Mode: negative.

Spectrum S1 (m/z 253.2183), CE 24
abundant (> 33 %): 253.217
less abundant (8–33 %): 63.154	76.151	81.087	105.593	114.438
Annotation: Ion formula probably C16H29O2-. This scan alone may not settle the call. Eluted at 164 s.

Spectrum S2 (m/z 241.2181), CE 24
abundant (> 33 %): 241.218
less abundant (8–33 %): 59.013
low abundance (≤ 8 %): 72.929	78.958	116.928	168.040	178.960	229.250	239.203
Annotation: Ion formula probably C15H29O2-. Eluted at 165 s.

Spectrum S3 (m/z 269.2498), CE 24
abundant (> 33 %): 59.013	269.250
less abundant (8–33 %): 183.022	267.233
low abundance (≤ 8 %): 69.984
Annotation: Ion formula probably C17H33O2-. The spectrum may be mixed. Eluted at 168 s.

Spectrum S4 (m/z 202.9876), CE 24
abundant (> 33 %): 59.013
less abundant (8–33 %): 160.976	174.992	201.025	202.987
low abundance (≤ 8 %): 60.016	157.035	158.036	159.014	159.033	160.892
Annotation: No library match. Formula: undetermined. Precursor loses CO to 174.992, C2H2O to 160.976. Eluted at 168 s.

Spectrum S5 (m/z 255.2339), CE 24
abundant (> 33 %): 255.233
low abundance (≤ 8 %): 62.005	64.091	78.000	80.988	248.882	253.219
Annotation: Ion formula probably C16H31O2-. Eluted at 169 s.

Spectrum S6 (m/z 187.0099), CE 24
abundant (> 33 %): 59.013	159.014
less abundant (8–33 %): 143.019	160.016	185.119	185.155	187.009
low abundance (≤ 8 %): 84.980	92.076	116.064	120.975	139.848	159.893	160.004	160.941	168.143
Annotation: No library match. Formula: undetermined. Precursor loses CO to 159.014, CO2 to 143.019. Eluted at 170 s.

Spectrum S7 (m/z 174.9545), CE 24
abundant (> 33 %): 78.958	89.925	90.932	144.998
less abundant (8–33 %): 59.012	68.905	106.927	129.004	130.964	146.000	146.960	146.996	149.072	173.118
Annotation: Likely inorganic or metal-containing ion. Eluted at 174 s.

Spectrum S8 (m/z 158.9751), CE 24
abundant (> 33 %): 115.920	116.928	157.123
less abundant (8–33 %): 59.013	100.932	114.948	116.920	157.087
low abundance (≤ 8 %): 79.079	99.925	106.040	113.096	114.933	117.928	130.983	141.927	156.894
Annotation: Likely inorganic or metal-containing ion. Eluted at 174 s.

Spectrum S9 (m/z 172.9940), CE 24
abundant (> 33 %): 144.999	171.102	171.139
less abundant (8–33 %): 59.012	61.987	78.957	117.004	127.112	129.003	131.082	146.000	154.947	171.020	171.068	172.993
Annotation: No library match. Formula: undetermined. Precursor loses CO to 144.999, CO2 to 129.003. Eluted at 174 s.

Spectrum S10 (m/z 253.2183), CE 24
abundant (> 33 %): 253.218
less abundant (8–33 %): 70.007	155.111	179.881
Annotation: Ion formula probably C16H29O2-. Eluted at 175 s.

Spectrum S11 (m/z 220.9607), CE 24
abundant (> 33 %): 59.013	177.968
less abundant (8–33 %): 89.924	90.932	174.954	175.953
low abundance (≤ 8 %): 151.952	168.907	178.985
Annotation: Likely inorganic or metal-containing ion. Eluted at 178 s.

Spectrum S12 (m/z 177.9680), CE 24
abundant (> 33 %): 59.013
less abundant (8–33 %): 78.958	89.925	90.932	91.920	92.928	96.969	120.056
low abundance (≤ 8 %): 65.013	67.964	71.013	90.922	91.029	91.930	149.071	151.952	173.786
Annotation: Likely inorganic or metal-containing ion. Eluted at 180 s.

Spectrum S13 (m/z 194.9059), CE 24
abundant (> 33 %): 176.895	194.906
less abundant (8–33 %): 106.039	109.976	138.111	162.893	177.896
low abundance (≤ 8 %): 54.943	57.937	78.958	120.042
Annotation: Likely inorganic or metal-containing ion. Eluted at 181 s.

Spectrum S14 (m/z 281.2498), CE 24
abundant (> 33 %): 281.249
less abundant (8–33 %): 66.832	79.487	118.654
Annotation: Ion formula probably C18H33O2-. This scan alone may not settle the call. Eluted at 183 s.

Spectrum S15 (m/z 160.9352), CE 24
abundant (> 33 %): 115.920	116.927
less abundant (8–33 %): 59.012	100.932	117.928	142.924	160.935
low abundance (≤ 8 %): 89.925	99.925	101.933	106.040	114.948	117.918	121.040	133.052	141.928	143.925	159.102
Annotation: Likely inorganic or metal-containing ion. Eluted at 184 s.

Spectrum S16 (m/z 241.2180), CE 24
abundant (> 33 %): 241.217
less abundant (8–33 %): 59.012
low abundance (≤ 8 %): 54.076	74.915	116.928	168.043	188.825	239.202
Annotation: C15H29O2-; most likely C15H30O2 as [M-H]-. No structure assigned. Eluted at 186 s.

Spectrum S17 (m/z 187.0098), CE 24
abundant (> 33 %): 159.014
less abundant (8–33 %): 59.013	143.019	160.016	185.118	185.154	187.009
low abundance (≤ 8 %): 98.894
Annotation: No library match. Formula: undetermined. Precursor loses CO to 159.014, CO2 to 143.019. Eluted at 191 s.

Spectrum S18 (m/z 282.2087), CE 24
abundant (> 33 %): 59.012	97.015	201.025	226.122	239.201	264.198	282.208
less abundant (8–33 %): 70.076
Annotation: The ion is C16H28NO3-. Eluted at 192 s.

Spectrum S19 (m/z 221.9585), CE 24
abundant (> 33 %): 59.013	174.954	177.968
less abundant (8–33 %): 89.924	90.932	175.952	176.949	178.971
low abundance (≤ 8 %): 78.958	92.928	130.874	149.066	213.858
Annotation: Likely inorganic or metal-containing ion. Eluted at 193 s.

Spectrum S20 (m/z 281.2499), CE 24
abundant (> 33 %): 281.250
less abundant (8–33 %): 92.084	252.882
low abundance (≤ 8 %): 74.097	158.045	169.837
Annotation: Ion formula probably C18H33O2-. Eluted at 194 s.

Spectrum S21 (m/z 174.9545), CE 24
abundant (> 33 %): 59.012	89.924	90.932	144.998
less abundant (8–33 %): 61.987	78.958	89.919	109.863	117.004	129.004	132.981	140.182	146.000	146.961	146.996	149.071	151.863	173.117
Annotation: Likely inorganic or metal-containing ion. Eluted at 195 s.

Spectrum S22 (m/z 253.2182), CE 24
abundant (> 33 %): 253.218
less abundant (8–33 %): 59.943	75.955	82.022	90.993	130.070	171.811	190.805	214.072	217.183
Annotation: Ion formula probably C16H29O2-. Much of the strong signal is not assigned to this ion. Eluted at 197 s.

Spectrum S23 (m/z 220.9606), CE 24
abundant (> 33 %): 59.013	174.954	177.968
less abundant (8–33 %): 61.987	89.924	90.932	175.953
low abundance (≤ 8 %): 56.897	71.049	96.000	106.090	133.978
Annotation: Likely inorganic or metal-containing ion. Eluted at 199 s.

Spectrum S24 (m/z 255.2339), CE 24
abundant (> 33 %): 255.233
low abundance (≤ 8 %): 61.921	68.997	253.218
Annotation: C16H31O2-; most likely C16H32O2 as [M-H]-. No structure assigned. Eluted at 200 s.

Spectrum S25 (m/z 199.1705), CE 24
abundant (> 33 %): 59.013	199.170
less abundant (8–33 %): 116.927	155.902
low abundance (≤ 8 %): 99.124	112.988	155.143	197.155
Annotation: The ion is C12H23O2-. This scan alone may not settle the call. Eluted at 202 s.

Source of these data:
Organism: Homo sapiens
Instrument: Thermo Q Exactive Orbitrap
Material: cultured cells
Strain: THP1
Genotype: IFITM3 overexpression
Run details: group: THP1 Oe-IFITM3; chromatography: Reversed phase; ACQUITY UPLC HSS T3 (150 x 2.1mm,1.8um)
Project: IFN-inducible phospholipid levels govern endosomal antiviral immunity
